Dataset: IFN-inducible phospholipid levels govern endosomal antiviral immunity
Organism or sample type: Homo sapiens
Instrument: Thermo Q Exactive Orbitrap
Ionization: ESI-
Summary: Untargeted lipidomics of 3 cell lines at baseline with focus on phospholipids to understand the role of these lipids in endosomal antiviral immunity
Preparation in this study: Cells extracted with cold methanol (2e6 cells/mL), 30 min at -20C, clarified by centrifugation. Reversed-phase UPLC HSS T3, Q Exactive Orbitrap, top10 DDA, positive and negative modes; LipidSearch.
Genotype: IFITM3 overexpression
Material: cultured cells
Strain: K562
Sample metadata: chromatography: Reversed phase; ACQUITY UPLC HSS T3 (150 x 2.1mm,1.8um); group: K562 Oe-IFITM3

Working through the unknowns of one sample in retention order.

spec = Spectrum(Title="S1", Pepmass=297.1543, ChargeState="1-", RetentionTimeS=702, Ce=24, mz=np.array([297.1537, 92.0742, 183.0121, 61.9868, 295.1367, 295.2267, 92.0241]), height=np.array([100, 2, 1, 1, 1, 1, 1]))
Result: The ion is C16H25O3S-. This scan alone may not settle the call.

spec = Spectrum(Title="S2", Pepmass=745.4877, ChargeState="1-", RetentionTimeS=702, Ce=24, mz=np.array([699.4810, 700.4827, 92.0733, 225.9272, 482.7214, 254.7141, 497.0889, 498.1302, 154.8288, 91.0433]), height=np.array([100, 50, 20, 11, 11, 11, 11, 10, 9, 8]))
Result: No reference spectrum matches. Tentative formulas, best first: C38H69N2O12- (score 0.16, explains 56%). Neutral losses: CH2O2 to 699.4810.

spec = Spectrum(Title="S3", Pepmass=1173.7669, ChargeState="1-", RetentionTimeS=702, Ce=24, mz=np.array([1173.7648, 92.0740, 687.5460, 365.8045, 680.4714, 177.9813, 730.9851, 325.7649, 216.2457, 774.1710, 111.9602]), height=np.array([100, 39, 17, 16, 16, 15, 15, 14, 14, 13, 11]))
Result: Tentative composition C61H109N2O19-. This ion alone may not settle the call. Much of the strong signal is not assigned to this ion.

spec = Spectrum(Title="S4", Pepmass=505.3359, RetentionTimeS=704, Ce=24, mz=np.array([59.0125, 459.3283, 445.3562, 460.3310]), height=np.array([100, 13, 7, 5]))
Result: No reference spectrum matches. No confident formula. The spectrum may be mixed.

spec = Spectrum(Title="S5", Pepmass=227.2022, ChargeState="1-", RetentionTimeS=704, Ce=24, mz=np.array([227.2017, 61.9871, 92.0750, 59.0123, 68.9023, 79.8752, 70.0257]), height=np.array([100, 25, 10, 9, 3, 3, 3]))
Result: Tentative composition C14H27O2-. Possibly formed in the source.

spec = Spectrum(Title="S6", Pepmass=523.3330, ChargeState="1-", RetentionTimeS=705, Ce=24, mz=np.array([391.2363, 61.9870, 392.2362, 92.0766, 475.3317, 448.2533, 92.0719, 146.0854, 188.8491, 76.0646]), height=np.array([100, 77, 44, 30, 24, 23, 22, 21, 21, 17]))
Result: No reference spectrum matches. No confident formula. Neutral losses: CH4S to 475.3317.

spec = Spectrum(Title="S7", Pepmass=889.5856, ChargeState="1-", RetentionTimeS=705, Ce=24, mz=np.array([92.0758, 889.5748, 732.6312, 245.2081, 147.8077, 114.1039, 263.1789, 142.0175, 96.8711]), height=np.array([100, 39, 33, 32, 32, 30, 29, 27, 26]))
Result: Ion C47H86O13P-, likely [M-H]- of C47H87O13P; structure open. This scan alone may not settle the call. Estimated probability 0.90.

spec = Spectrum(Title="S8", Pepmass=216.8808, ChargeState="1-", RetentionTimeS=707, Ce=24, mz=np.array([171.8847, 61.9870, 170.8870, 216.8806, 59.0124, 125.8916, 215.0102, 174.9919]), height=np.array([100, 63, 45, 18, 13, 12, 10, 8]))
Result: Reads as inorganic or metal-containing ion. Estimated probability 0.80.

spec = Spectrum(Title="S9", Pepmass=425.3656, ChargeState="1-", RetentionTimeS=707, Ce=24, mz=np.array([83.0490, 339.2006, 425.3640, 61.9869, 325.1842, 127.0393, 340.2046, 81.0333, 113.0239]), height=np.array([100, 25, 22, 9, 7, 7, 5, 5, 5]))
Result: Ion C26H49O4-, likely [M-H]- of C26H50O4; structure open. Likely class: Fatty Acyls. This scan alone may not settle the call. Estimated probability 0.75.
Fragment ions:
- 425.3640 C26H49O4- precursor
- 127.0393 C6H7O3-
- 113.0239 C5H5O3-
- 83.0490 C5H7O-
- 81.0333 C5H5O-

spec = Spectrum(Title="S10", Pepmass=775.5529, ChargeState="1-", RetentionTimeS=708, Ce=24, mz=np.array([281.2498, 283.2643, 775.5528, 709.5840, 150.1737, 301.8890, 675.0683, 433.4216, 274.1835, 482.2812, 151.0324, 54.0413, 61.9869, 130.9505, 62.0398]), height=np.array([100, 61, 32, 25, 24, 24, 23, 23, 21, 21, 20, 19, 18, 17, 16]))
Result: Tentative composition C42H80O10P-.

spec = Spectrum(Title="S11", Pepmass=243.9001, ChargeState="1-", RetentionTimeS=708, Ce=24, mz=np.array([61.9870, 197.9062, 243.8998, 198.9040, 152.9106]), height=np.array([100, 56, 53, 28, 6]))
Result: Reads as inorganic or metal-containing ion. Estimated probability 0.80.

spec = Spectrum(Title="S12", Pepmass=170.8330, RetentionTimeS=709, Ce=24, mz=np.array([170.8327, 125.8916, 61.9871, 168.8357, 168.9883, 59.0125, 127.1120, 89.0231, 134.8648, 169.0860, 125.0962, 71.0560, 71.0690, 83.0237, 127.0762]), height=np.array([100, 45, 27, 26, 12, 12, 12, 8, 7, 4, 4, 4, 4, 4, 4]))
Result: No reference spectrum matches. No confident formula.

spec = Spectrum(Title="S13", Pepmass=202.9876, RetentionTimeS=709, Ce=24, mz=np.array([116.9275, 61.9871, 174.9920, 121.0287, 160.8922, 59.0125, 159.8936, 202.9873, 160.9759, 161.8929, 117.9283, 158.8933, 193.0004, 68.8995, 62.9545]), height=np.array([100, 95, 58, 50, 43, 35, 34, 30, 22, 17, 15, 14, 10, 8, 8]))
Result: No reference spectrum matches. No confident formula. Neutral losses: CO to 174.9920.

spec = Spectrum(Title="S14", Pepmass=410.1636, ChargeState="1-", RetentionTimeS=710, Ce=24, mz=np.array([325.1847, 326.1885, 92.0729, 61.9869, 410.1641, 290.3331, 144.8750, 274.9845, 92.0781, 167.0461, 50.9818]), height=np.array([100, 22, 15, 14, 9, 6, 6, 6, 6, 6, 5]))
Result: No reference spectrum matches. Tentative formulas, best first: C22H25N3O3P- (score 0.09, explains 57%).

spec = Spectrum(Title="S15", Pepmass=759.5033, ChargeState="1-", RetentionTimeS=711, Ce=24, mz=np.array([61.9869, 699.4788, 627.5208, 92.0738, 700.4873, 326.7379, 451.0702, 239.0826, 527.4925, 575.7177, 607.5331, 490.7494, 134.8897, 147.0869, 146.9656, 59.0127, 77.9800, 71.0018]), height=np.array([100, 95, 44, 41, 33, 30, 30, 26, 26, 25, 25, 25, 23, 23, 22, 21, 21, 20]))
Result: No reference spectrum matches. No confident formula. Neutral losses: C2H4O2 to 699.4788.

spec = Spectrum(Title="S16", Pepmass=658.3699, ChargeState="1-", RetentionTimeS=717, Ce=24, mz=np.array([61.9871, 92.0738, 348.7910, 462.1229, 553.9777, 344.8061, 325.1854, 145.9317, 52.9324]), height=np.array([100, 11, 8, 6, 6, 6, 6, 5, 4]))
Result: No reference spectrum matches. Tentative formulas, best first: C33H58NO8P2- (score 0.13, explains 49%).

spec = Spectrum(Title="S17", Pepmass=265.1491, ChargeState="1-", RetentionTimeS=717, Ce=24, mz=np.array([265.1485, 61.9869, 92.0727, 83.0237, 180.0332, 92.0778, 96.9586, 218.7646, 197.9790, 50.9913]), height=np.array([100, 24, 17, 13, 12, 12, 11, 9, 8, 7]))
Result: Tentative composition C12H25O4S-.

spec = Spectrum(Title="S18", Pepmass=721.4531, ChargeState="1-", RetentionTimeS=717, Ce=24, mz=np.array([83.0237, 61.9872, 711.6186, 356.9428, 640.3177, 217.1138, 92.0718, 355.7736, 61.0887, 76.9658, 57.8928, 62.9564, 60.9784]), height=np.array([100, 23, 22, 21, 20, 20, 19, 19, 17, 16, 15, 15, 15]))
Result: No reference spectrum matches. No confident formula.

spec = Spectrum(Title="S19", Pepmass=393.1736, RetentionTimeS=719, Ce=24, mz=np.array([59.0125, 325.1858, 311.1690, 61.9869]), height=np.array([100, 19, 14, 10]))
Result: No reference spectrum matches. Tentative formulas, best first: C21H29O5S- (score 0.61, explains 74%); C21H26FO6- (score 0.13, explains 74%). Top candidate: [M-H]- of C21H30O5S.
